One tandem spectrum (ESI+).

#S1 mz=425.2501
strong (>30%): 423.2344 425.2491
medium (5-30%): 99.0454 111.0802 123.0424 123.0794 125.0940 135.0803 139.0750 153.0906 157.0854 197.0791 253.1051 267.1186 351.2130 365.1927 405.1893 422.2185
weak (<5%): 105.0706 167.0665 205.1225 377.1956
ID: Best ion formula, uncertain: C21H38NaO7+. Retention time: 4.9 min.

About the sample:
Sample origin: Homo sapiens
Instrument: maXis
Study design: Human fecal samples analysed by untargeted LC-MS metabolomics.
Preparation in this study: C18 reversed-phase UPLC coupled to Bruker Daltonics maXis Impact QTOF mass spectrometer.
Material: feces
Method: C18 reversed-phase UPLC, Bruker maXis Impact QTOF
Title: ONR - Human- QTOF
Keywords: human, fecal
Accession: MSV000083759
